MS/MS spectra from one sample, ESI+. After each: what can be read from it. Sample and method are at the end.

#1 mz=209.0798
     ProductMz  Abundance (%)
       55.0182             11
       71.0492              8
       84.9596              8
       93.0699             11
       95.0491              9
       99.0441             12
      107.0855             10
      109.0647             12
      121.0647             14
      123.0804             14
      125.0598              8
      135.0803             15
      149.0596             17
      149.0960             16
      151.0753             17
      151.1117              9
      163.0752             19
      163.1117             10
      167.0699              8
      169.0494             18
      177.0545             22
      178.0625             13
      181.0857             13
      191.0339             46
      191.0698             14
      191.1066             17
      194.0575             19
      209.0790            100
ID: Neutral losses: CH4O to 177.0545, CH2O2 to 163.0752, C2H4O2 to 149.0596, C2H2O3 to 135.0803. Low-mass fragments fit 169.0494 C8H9O4+, 151.0753 C9H11O2+, 149.0960 C10H13O+, 135.0803 C9H11O+, 125.0598 C7H9O2+, 123.0804 C8H11O+, 121.0647 C8H9O+, 109.0647 C7H9O+, 107.0855 C8H11+, 99.0441 C5H7O2+, 95.0491 C6H7O+, 93.0699 C7H9+, 71.0492 C4H7O+, 55.0182 C3H3O+. No formula scored well. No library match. Observed at 90 s.

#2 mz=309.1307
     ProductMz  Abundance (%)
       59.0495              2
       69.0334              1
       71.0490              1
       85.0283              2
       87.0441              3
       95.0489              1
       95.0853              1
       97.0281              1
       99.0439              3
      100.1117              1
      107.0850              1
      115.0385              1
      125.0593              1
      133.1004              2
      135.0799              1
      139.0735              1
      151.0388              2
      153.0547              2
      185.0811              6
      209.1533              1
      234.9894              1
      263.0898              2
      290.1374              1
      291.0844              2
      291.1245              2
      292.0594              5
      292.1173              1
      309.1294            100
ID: C14H22NaO6+; most likely C14H22O6 as [M+Na]+. No structure assigned. A better scan would help confirm this. Observed at 90 s.
Assigned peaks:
309.1294 C14H22NaO6+ precursor
263.0898 C12H16NaO5+ (C2H6O lost)
185.0811 C9H13O4+ (C5H9NaO2 lost)
153.0547 C8H9O3+ (C6H13NaO3 lost)
151.0388 C8H7O3+ (C6H15NaO3 lost)
139.0735 C6H12NaO2+ (C8H10O4 lost)
135.0799 C9H11O+ (C5H11NaO5 lost)
133.1004 C10H13+ (C4H9NaO6 lost)
125.0593 C7H9O2+ (C7H13NaO4 lost)
115.0385 C5H7O3+ (C9H15NaO3 lost)
107.0850 C8H11+
99.0439 C5H7O2+
97.0281 C5H5O2+
95.0853 C7H11+
95.0489 C6H7O+
87.0441 C4H7O2+
85.0283 C4H5O2+
71.0490 C4H7O+
69.0334 C4H5O+
59.0495 C3H7O+

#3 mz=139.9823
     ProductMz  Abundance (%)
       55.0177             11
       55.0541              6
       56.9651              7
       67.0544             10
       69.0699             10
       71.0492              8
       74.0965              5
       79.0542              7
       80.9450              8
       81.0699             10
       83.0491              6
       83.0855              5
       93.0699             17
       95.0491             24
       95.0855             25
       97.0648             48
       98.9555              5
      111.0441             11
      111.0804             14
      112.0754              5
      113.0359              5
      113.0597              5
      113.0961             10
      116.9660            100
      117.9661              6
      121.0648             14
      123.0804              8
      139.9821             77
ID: No formula scored well. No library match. Observed at 91 s.

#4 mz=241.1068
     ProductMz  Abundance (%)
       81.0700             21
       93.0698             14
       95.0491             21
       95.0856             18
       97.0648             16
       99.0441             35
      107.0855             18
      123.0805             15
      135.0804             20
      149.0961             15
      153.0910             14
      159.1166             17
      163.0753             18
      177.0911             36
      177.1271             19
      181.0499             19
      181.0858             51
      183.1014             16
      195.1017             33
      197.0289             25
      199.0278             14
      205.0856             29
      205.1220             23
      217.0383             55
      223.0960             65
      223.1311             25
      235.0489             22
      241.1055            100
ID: C12H17O5+; most likely C12H16O5 as [M+H]+. No structure assigned. A better scan would help confirm this. Observed at 91 s.
Assigned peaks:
241.1055 C12H17O5+ precursor
223.0960 C12H15O4+ (H2O lost)
205.0856 C12H13O3+ (2 H2O lost)
195.1017 C11H15O3+ (CH2O2 lost)
183.1014 C10H15O3+ (C2H2O2 lost)
181.0858 C10H13O3+ (C2H4O2 lost)
181.0499 C9H9O4+ (C3H8O lost)
177.0911 C11H13O2+ (CH2O2 + H2O lost)
163.0753 C10H11O2+ (C2H6O3 lost)
153.0910 C9H13O2+ (C3H4O3 lost)
149.0961 C10H13O+ (C2H4O4 lost)
135.0804 C9H11O+ (C3H6O4 lost)
123.0805 C8H11O+ (C4H6O4 lost)
107.0855 C8H11+ (C4H6O5 lost)
99.0441 C5H7O2+ (C7H10O3 lost)
97.0648 C6H9O+ (C6H8O4 lost)
95.0856 C7H11+ (C5H6O5 lost)
95.0491 C6H7O+ (C6H10O4 lost)
93.0698 C7H9+ (C5H8O5 lost)
81.0700 C6H9+ (C6H8O5 lost)

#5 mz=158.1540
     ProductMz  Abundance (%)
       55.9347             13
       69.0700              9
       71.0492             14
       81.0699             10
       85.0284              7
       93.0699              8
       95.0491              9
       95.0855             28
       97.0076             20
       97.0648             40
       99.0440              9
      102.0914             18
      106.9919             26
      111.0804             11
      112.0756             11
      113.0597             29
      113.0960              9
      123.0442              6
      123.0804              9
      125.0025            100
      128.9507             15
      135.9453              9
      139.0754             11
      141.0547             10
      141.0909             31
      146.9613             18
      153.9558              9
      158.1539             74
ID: Tentative composition C9H20NO+. Much of the strong signal is not assigned to this ion. Observed at 92 s.

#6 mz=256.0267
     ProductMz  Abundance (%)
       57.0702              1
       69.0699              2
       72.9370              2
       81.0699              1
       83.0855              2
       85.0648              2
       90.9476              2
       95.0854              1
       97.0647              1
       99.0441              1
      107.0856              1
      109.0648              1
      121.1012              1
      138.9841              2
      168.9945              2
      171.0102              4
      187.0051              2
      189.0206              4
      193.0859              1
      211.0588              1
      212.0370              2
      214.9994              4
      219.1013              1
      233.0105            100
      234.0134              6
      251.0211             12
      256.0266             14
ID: Probably not a sample metabolite as such: iron adduct ion, FeC9H14NO4+. Observed at 92 s.

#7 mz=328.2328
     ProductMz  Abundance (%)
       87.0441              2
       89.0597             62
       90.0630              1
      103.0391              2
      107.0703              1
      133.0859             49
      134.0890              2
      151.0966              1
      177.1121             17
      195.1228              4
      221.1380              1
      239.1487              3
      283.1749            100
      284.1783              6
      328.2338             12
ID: [M+NH4]+ of C14H30O7; best candidate, uncertain: CCOCCOCCOCCOCCOCCOCCO. Likely class: Organooxygen compounds. Observed at 94 s.
Assigned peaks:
328.2338 C14H34NO7+ precursor
283.1749 C12H27O7+ (C2H7N lost)
177.1121 C8H17O4+ (C6H17NO3 lost)
133.0859 C6H13O3+ (C8H21NO4 lost)
89.0597 C4H9O2+
Structure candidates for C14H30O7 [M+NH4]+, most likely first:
CCOCCOCCOCCOCCOCCOCCO, p=0.63
not listed, p=0.37

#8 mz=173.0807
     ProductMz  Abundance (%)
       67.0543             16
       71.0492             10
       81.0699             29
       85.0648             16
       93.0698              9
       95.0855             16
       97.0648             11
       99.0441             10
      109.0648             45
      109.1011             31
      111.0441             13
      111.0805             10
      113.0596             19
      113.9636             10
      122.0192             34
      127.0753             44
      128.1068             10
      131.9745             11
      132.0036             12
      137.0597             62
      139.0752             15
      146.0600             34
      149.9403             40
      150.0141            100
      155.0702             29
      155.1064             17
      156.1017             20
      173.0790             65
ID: Neutral losses: H2O to 155.0702, 2 H2O to 137.0597, CH2O2 to 127.0753, CH2O2 + H2O to 109.0648. Low-mass fragments fit 155.0702 C8H11O3+, 127.0753 C7H11O2+, 113.0596 C6H9O2+, 111.0805 C7H11O+, 111.0441 C6H7O2+, 109.0648 C7H9O+, 99.0441 C5H7O2+, 97.0648 C6H9O+, 95.0855 C7H11+, 93.0698 C7H9+, 85.0648 C5H9O+, 81.0699 C6H9+, 71.0492 C4H7O+, 67.0543 C5H7+. No formula scored well. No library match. Observed at 96 s.

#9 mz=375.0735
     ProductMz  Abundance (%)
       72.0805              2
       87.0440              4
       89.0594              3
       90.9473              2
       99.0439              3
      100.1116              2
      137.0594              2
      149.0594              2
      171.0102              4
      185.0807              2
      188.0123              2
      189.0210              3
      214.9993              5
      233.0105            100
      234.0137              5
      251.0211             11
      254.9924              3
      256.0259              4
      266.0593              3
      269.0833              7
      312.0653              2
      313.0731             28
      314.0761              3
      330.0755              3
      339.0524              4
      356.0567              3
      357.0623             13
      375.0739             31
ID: Neutral losses: H2O to 357.0623. Candidate ion formulas, none certain: C17H16N2O6P+ (score 0.13, explains 88%). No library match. Observed at 96 s.

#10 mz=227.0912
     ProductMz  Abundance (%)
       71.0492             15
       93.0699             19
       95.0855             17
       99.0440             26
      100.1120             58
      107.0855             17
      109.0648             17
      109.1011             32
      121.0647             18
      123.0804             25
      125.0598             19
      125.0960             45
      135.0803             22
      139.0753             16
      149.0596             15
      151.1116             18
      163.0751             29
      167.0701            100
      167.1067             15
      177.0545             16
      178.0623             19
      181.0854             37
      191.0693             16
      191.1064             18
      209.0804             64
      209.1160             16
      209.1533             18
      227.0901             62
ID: C11H15O5+; most likely C11H14O5 as [M+H]+. No structure assigned. Observed at 97 s.
Assigned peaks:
227.0901 C11H15O5+ precursor
209.0804 C11H13O4+ (H2O lost)
191.0693 C11H11O3+ (2 H2O lost)
181.0854 C10H13O3+ (CH2O2 lost)
178.0623 C10H10O3+•
177.0545 C10H9O3+ (CH6O2 lost)
167.0701 C9H11O3+ (C2H4O2 lost)
163.0751 C10H11O2+ (CH2O2 + H2O lost)
149.0596 C9H9O2+ (C2H6O3 lost)
139.0753 C8H11O2+ (C3H4O3 lost)
135.0803 C9H11O+ (C2H4O4 lost)
125.0960 C8H13O+ (C3H2O4 lost)
125.0598 C7H9O2+ (C4H6O3 lost)
123.0804 C8H11O+ (C3H4O4 lost)
121.0647 C8H9O+ (C3H6O4 lost)
109.1011 C8H13+ (C3H2O5 lost)
109.0648 C7H9O+ (C4H6O4 lost)
107.0855 C8H11+ (C3H4O5 lost)
99.0440 C5H7O2+ (C6H8O3 lost)
95.0855 C7H11+ (C4H4O5 lost)
93.0699 C7H9+ (C4H6O5 lost)
71.0492 C4H7O+ (C7H8O4 lost)

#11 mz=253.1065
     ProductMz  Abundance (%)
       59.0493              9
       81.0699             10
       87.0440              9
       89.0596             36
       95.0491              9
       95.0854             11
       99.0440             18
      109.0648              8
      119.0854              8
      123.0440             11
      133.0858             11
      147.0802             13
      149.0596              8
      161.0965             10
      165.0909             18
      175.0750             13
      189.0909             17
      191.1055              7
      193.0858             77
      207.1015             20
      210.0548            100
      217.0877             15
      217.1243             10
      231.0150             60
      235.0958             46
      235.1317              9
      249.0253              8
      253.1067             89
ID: C13H17O5+; most likely C13H16O5 as [M+H]+. No structure assigned. Observed at 97 s.
Assigned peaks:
253.1067 C13H17O5+ precursor
235.0958 C13H15O4+ (H2O lost)
207.1015 C12H15O3+ (CH2O2 lost)
193.0858 C11H13O3+ (C2H4O2 lost)
189.0909 C12H13O2+ (CH2O2 + H2O lost)
175.0750 C11H11O2+ (C2H6O3 lost)
165.0909 C10H13O2+ (C3H4O3 lost)
161.0965 C11H13O+ (C2H4O4 lost)
149.0596 C9H9O2+ (C4H8O3 lost)
147.0802 C10H11O+ (C3H6O4 lost)
133.0858 C6H13O3+ (C7H4O2 lost)
123.0440 C7H7O2+ (C6H10O3 lost)
119.0854 C9H11+ (C4H6O5 lost)
109.0648 C7H9O+ (C6H8O4 lost)
99.0440 C5H7O2+ (C8H10O3 lost)
95.0854 C7H11+ (C6H6O5 lost)
95.0491 C6H7O+ (C7H10O4 lost)
89.0596 C4H9O2+ (C9H8O3 lost)
87.0440 C4H7O2+ (C9H10O3 lost)
81.0699 C6H9+ (C7H8O5 lost)
59.0493 C3H7O+ (C10H10O4 lost)

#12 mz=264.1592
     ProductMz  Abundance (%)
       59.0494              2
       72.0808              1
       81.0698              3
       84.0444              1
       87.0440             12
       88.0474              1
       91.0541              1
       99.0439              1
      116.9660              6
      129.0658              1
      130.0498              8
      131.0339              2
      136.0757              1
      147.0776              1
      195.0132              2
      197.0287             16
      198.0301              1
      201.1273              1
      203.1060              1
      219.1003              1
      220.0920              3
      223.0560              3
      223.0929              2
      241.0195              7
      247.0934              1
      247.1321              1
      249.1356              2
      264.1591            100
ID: The ion is C15H22NO3+. Observed at 98 s.

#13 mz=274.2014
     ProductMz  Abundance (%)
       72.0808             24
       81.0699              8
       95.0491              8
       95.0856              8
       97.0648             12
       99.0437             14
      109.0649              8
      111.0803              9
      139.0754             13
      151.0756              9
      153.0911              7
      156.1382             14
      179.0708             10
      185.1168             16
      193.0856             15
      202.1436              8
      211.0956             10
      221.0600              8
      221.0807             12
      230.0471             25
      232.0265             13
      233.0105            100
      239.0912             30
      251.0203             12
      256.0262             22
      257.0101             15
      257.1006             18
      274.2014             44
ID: Tentative composition C14H28NO4+. A better scan would help confirm this. Much of the strong signal is not assigned to this ion. Observed at 99 s.

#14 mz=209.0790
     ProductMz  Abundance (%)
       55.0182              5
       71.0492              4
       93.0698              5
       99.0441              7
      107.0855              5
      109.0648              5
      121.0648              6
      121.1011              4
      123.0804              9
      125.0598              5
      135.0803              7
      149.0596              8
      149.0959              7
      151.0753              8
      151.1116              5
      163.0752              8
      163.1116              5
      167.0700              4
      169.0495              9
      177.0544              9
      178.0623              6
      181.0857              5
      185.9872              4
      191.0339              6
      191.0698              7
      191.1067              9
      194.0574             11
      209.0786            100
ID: Tentative composition C9H14NaO4+. Another ion of the same compound would help confirm this. Observed at 101 s.

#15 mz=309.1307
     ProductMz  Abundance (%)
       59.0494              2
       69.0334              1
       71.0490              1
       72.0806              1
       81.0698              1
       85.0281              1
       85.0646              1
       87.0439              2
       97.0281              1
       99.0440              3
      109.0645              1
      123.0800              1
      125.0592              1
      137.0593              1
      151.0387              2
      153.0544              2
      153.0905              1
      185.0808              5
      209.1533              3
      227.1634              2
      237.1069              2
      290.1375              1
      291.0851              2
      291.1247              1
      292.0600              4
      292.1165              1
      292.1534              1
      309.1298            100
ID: C14H22NaO6+; most likely C14H22O6 as [M+Na]+. No structure assigned. A better scan would help confirm this. Observed at 101 s.
Assigned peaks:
309.1298 C14H22NaO6+ precursor
185.0808 C9H13O4+ (C5H9NaO2 lost)
153.0905 C9H13O2+ (C5H9NaO4 lost)
153.0544 C8H9O3+ (C6H13NaO3 lost)
151.0387 C8H7O3+ (C6H15NaO3 lost)
137.0593 C8H9O2+ (C6H13NaO4 lost)
125.0592 C7H9O2+ (C7H13NaO4 lost)
123.0800 C8H11O+ (C6H11NaO5 lost)
109.0645 C7H9O+
99.0440 C5H7O2+
97.0281 C5H5O2+
87.0439 C4H7O2+
85.0646 C5H9O+
85.0281 C4H5O2+
81.0698 C6H9+
71.0490 C4H7O+
69.0334 C4H5O+
59.0494 C3H7O+

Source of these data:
Source given for the study: built environment
MS platform: Q Exactive
Study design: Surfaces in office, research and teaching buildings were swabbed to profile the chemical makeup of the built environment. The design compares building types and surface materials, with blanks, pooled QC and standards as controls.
Run details: method: C18 positive ESI Q Exactive Plus; material: wood surface swab; extract: 50% ethanol; setting: teaching building; surface location: Male Statue
Dataset: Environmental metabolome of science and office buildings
Keywords: built environment
